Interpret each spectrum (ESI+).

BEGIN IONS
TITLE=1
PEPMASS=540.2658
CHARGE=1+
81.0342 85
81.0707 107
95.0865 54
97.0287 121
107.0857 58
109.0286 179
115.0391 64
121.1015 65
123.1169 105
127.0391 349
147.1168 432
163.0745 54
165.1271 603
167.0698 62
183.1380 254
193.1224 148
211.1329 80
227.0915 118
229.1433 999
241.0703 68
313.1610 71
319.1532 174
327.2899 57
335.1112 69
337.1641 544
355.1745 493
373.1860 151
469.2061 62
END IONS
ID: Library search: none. No confident formula. Low-mass fragments fit 147.1168 C11H15+, 127.0391 C6H7O3+, 123.1169 C9H15+, 121.1015 C9H13+, 115.0391 C5H7O3+, 109.0286 C6H5O2+, 107.0857 C8H11+, 97.0287 C5H5O2+, 95.0865 C7H11+, 81.0707 C6H9+, 81.0342 C5H5O+. Elutes at 5.2 min.

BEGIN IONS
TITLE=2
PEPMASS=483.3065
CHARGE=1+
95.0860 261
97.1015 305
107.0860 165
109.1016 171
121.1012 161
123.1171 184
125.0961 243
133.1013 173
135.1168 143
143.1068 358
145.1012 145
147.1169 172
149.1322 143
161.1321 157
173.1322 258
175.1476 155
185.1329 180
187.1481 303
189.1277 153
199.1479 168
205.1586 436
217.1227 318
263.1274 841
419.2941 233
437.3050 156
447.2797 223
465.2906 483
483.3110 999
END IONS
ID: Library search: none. No confident formula. Low-mass fragments fit 173.1322 C13H17+, 161.1321 C12H17+, 149.1322 C11H17+, 147.1169 C11H15+, 145.1012 C11H13+, 135.1168 C10H15+, 133.1013 C10H13+, 123.1171 C9H15+, 121.1012 C9H13+, 109.1016 C8H13+, 107.0860 C8H11+, 97.1015 C7H13+, 95.0860 C7H11+. Elutes at 5.2 min.

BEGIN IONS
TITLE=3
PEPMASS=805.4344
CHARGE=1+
135.1103 15
231.2058 18
303.0490 35
341.1010 44
379.1009 29 C16H20NaO9+
497.9860 17
507.5793 19
581.3811 432 C34H54NaO6+
643.3810 453 C35H56NaO9+ loss of C6H10O5
670.4249 25
805.4330 999 C41H66NaO14+ (precursor)
END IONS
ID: Tentatively CC1(C)CCC2(C(=O)OC3OC(CO)C(O)C(O)C3O)C(O)CC3(C)C(=CCC4C5(C)CCC(OC6OCC(O)C(O)C6O)C(C)(CO)C5CCC43C)C2C1 or a related isomer (C41H66O14, [M+Na]+). Likely class: Prenol lipids. Elutes at 5.5 min.
Candidates for C41H66O14 [M+Na]+, with the chance of each: CC1(C)CCC2(C(=O)OC3OC(CO)C(O)C(O)C3O)C(O)CC3(C)C(=CCC4C5(C)CCC(OC6OCC(O)C(O)C6O)C(C)(CO)C5CCC43C)C2C1 (32%); CC1(C)CCC2(C(=O)OC3OC(CO)C(O)C(O)C3O)C(O)CC3(C)C(=CCC4C5(C)CCCC(C)(OC6OC(CO)C(O)C(O)C6O)C5CCC43C)C2C1 (14%); Ilekudinoside D, CC1CCC2(C(=O)OC3OC(CO)C(O)C(O)C3O)CCC3(C)C(=CCC4C5(C)CCC(OC6OCC(O)C(O)C6O)C(C)(CO)C5CCC43C)C2C1(C)O (7%); other (47%)

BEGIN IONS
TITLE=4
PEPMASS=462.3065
71.0498 59 C4H7O+
81.0705 34
95.0858 48 C7H11+
107.0860 32
109.1015 40
121.1011 39
125.0962 137 C8H13O+
127.1118 65 C8H15O+
133.1012 260 C10H13+
143.1066 452 C8H15O2+
145.1013 51 C11H13+
147.1171 69 C11H15+
149.1326 128 C11H17+
151.1114 41 C10H15O+
159.1170 50 C12H15+
161.1324 36
167.1430 999 C11H19O+
169.1223 68 C10H17O2+
201.1637 116 C15H21+
219.1742 927 C15H23O+
237.1846 254 C15H25O2+
END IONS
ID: C23H44NO8+; most likely C23H40O8 as [M+NH4]+. No structure assigned. Elutes at 5.1 min.

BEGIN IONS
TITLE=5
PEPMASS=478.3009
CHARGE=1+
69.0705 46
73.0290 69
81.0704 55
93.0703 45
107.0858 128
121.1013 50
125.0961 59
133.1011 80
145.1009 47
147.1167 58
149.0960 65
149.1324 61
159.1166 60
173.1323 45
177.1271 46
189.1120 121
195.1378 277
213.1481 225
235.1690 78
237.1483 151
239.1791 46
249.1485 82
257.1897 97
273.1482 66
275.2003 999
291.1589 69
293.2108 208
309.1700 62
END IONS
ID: C23H44NO9+; most likely C23H40O9 as [M+NH4]+. No structure assigned. Much of the strong signal is not assigned to this ion. Elutes at 5.5 min.

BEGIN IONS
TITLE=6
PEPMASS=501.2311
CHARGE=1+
69.0705 32 C5H9+
81.0703 84 C6H9+
95.0857 92 C7H11+
97.0287 41 C5H5O2+
97.1014 108 C7H13+
109.0286 37 C6H5O2+
109.1013 65 C8H13+
121.1011 63 C9H13+
123.1168 81 C9H15+
125.0960 82 C8H13O+
127.0386 47 C6H7O3+
135.1170 62 C10H15+
143.1067 150 C8H15O2+
147.1165 47 C11H15+
149.1320 38 C11H17+
157.1224 34 C9H17O2+
161.0967 33 C11H13O+
161.1331 56 C12H17+
189.1117 41 C9H17O4+
247.1327 38 C15H19O3+
315.1476 44
321.2412 63 C18H34NaO3+ loss of C4H4O8
429.2615 44
447.2783 104
455.3120 52
465.2876 137
483.3020 103
501.2303 999 C22H38NaO11+ (precursor)
END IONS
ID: Tentative composition C22H38NaO11+. Another ion of the same compound would help confirm this. Elutes at 5.4 min.

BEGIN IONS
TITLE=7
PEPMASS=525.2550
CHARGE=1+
69.0342 78 C4H5O+
81.0341 86 C5H5O+
81.0705 124 C6H9+
99.0442 97 C5H7O2+
105.0702 70 C8H9+
107.0856 73 C8H11+
109.0285 171 C6H5O2+
117.0549 63 C5H9O3+
119.0860 43 C9H11+
121.1012 76 C9H13+
123.1169 200 C9H15+
127.0390 334 C6H7O3+
127.0753 46 C7H11O2+
147.1167 747 C11H15+
153.0754 46 C5H13O5+
165.1273 991 C11H17O+
175.1119 48 C12H15O+
183.1378 274 C11H19O2+
193.1224 215 C12H17O2+
211.1333 146 C12H19O3+
229.1433 999 C12H21O4+
309.1683 42
319.1545 102
337.1641 617
355.1747 488
373.1852 106 C18H29O8+ loss of C5H12O5
403.1474 37
489.2316 37
END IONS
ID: C23H41O13+; most likely C23H40O13 as [M+H]+. No structure assigned. Elutes at 5.0 min.

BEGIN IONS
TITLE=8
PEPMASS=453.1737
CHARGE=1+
69.0707 13 C5H9+
81.0703 26 C6H9+
95.0858 23 C7H11+
97.1014 14 C7H13+
107.0854 26 C8H11+
109.1012 19 C8H13+
119.0851 13 C9H11+
123.1171 13 C9H15+
125.0956 15 C8H13O+
133.1008 23 C10H13+
135.1164 23 C10H15+
137.1320 14 C10H17+
159.1168 21 C12H15+
161.0956 15 C11H13O+
173.1321 17 C13H17+
189.1628 22
199.1471 19
201.1635 28 C15H21+
203.0525 136 C6H12NaO6+
247.1299 37 C13H20NaO3+
273.1099 21 C14H18NaO4+ loss of C6H12O6
291.1200 253 C14H20NaO5+ loss of C6H10O5
407.3313 15
409.1831 126 C19H30NaO8+ loss of CO2
417.2692 13
435.2788 13
435.3309 15
453.1718 999 C20H30NaO10+ (precursor)
END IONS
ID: Tentative composition C20H30NaO10+. Elutes at 5.1 min.

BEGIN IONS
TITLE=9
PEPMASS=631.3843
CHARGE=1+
85.0289 511 C4H5O2+
95.0859 235 C7H11+
97.0289 160 C5H5O2+
99.0808 490 C6H11O+
107.0859 330 C8H11+
109.1014 150 C8H13+
121.1012 172 C9H13+
127.0391 194 C6H7O3+
135.1170 334 C10H15+
145.0496 186 C6H9O4+
147.1169 147 C11H15+
159.1171 229 C12H15+
161.1323 237 C12H17+
173.1322 207 C13H17+
179.1430 142 C12H19O+
183.1167 540 C14H15+
185.1323 161 C14H17+
187.1476 155 C14H19+
199.1479 236 C15H19+
213.1635 405 C16H21+
253.1947 619 C19H25+
271.2052 287 C19H27O+
405.3142 665 C29H41O+
407.3300 365 C29H43O+
423.3257 344 C29H43O2+
425.3414 147 C29H45O2+
451.3202 999 C30H43O3+ loss of C6H12O6
469.3307 242 C30H45O4+ loss of C6H10O5
END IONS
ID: Tentative composition C36H55O9+. Elutes at 5.5 min.

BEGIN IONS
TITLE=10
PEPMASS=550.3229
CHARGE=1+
85.0289 130 C4H5O2+
87.0446 64 C4H7O2+
93.0704 116 C7H9+
95.0861 148 C7H11+
97.0288 68 C5H5O2+
105.0700 58 C8H9+
107.0857 109 C8H11+
109.1014 306 C8H13+
115.0392 104 C5H7O3+
119.0859 75 C9H11+
121.1012 86 C9H13+
127.0387 55 C6H7O3+
133.0497 103 C5H9O4+
133.1013 73 C10H13+
135.1169 164 C10H15+
145.0499 141 C6H9O4+
147.1165 191 C11H15+
151.1118 155 C10H15O+
163.0598 45 C6H11O5+
165.1273 42 C11H17O+
175.1486 49 C13H19+
193.1598 44 C13H21O+
203.1793 497 C15H23+
209.1534 171 C13H21O2+
211.1690 999 C13H23O2+
221.1896 62 C15H25O+
268.1165 41
359.0224 41
END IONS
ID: Tentative composition C26H48NO11+. Elutes at 5.3 min.

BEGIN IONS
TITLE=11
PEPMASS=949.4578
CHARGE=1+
95.0858 42 C7H11+
99.0808 40 C6H11O+
107.0857 56 C8H11+
135.1165 77 C10H15+
137.1324 42 C10H17+
147.1167 48 C11H15+
149.1326 68 C11H17+
153.0184 46 C7H5O4+
163.0389 999 C9H7O3+
173.1321 39
181.0495 90 C9H9O4+
189.1636 81 C14H21+
191.1791 114 C14H23+
201.1635 141 C15H21+
203.1808 59 C15H23+
205.1953 77 C15H25+
307.0821 58 C15H15O7+
325.0914 233 C15H17O8+
339.1949 51 C22H27O3+
365.1737 38
381.2042 55
409.3453 63 C29H45O+
477.1034 51 C22H21O12+
529.3696 127 C36H49O3+
553.3673 46 C38H49O3+
571.3757 327
733.4278 68 C51H57O4+
747.4911 52
END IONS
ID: Tentative composition C52H69O16+. Elutes at 5.6 min.

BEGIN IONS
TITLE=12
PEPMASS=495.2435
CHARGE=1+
81.0339 75 C5H5O+
81.0704 151 C6H9+
83.0861 42 C6H11+
85.0288 56 C4H5O2+
85.0655 50 C5H9O+
97.0289 44 C5H5O2+
99.0445 52 C5H7O2+
105.0700 52 C8H9+
107.0860 46 C8H11+
109.0288 131 C6H5O2+
119.0859 51 C9H11+
121.1014 95 C9H13+
123.1169 183 C9H15+
127.0391 238 C6H7O3+
133.1011 61 C10H13+
147.1168 753 C11H15+
165.1273 925 C11H17O+
175.1117 47 C12H15O+
183.1380 280 C11H19O2+
193.1224 233 C12H17O2+
211.1328 185 C12H19O3+
229.1432 892 C12H21O4+
309.2794 47
319.1537 72
329.0652 999
337.1646 453
355.1754 366
373.1848 59 C18H29O8+ loss of C4H10O4
END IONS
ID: C22H39O12+; most likely C22H38O12 as [M+H]+. No structure assigned. Elutes at 5.1 min.

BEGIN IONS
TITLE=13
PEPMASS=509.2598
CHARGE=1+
69.0341 36
81.0340 75 C5H5O+
81.0704 125 C6H9+
83.0496 63 C5H7O+
85.0288 36
97.0289 52 C5H5O2+
101.0600 151 C5H9O2+
105.0700 68 C8H9+
107.0858 53 C8H11+
109.0287 137 C6H5O2+
119.0856 37
121.1013 79 C9H13+
123.1170 150 C9H15+
127.0391 281 C6H7O3+
127.0755 33
147.1167 740 C11H15+
165.1273 999 C11H17O+
175.1116 40
183.1378 282 C11H19O2+
193.1222 211 C12H17O2+
211.1326 173 C12H19O3+
229.1433 945 C12H21O4+
301.1427 35
319.1534 100
337.1642 520 C18H25O6+ loss of C6H12N4O2
355.1748 438 C18H27O7+ loss of C6H10N4O
373.1848 57
473.2374 32
END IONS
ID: Tentative composition C24H37N4O8+. Elutes at 5.2 min.

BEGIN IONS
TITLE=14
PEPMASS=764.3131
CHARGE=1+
137.0597 149 C8H9O2+
147.0438 34
151.0389 460 C8H7O3+
163.0754 42 C10H11O2+
165.0546 35
167.0710 58 C9H11O3+
175.0753 37
179.0699 56 C10H11O3+
181.0491 117 C9H9O4+
191.0702 999 C11H11O3+
203.0700 33
205.0853 48 C12H13O3+
209.0810 55 C11H13O4+
233.0809 39
235.0972 54 C13H15O4+
263.0912 267 C14H15O5+
327.1227 39
355.1174 162 C20H19O6+
357.1340 36
369.1324 72 C21H21O6+
387.1433 628 C21H23O7+
END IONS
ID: Tentatively COc1cc(C2OC(c3cc(OC)c(OC(CO)C(O)c4ccc(OC5OC(CO)C(O)C(O)C5O)c(OC)c4)c(OC)c3)C3COCC23)ccc1O or a related isomer (C37H46O16, [M+NH4]+). Elutes at 5.1 min.

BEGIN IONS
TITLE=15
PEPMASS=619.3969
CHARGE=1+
95.0860 67 C7H11+
99.0808 62 C6H11O+
107.0857 61 C8H11+
109.1016 64 C8H13+
119.0856 58 C9H11+
121.1012 80 C9H13+
123.0442 451 C7H7O2+
135.1169 216 C10H15+
147.1168 64 C11H15+
149.1325 85 C11H17+
163.1479 82 C12H19+
165.0546 999 C9H9O3+
175.1480 77 C13H19+
177.1638 61 C13H21+
187.1483 71 C14H19+
189.1636 217 C14H21+
191.1794 250 C14H23+
195.1166 53 C15H15+
197.1325 68 C15H17+
201.1637 177 C15H21+
203.1793 250 C15H23+
205.1951 85 C15H25+
207.1742 48 C14H23O+
291.1741 67 C21H23O+
351.1947 52 C23H27O3+
409.3465 95 C29H45O+
555.3818 48 C38H51O3+ loss of CH2O2 + H2O
573.3856 87
END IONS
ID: C39H55O6+; most likely C39H54O6 as [M+H]+. No structure assigned. Elutes at 5.5 min.
Candidates for C39H54O6 [M+H]+, with the chance of each: 3-O-cis-Coumaroylmaslinic acid, CC1(C)CCC2(C(=O)O)CCC3(C)C(=CCC4C5(C)CC(O)C(OC(=O)C=Cc6ccc(O)cc6)C(C)(C)C5CCC43C)C2C1 (8%); CC1CCC2(C(=O)O)CCC3(COc4ccc(C=CC(=O)O)cc4)C(=CCC4C5(C)CCC(O)C(C)(C)C5CCC43C)C2C1C (3%); other (89%)

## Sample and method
Organism or sample type: Sanguisorba minor
Acquired on: Orbitrap Fusion
Material: leaf
Setting: botanical garden, adult live plants
Project: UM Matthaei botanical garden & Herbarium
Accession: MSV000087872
